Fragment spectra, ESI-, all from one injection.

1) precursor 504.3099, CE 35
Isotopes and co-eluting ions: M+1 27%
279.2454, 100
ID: Tentative composition C25H47NO7P-. Retention time: 5067 s.

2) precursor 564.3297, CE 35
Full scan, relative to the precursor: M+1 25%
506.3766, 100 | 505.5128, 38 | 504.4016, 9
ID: Composition C27H51NO9P-; not identified further. A better scan would help confirm this. Some main peaks are unassigned, so the spectrum may be mixed. Retention time: 5068 s.

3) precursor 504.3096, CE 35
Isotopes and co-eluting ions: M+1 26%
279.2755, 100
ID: Tentative composition C25H47NO7P-. Another ion of the same compound would help confirm this. Retention time: 5069 s.

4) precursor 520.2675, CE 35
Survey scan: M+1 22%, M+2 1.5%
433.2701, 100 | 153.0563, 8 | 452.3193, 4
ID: Tentative formulas, best first: C24H43NO9P- (69% of fragment height). The first would be C24H44NO9P as [M-H]-. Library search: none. Retention time: 5070 s.

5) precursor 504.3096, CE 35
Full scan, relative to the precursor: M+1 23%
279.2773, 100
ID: Tentative composition C25H47NO7P-. Another ion of the same compound would help confirm this. Retention time: 5071 s.

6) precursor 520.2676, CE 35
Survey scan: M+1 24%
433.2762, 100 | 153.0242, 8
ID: Tentative composition C24H43NO9P-. A better scan would help confirm this. Retention time: 5076 s.

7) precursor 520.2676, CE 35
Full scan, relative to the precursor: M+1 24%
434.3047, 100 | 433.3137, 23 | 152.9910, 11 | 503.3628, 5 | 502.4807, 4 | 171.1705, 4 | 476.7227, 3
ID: Tentative composition C24H43NO9P-. A better scan would help confirm this. Some main peaks are unassigned, so the spectrum may be mixed. Retention time: 5077 s.

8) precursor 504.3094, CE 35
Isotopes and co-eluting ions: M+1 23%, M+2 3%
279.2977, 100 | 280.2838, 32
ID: Composition C25H47NO7P-; not identified further. A better scan would help confirm this. Retention time: 5086 s.

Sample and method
Listed for the study as a whole: Petroselinum crispum, blank sample
Mass spectrometer: LTQ-FT (Thermo Fisher Scientific)
Sample metadata: cultivar: Paramount; organism: Petroselinum crispum; treatment: cultivation shelf grown
Study: LC-MS analysis of parsley
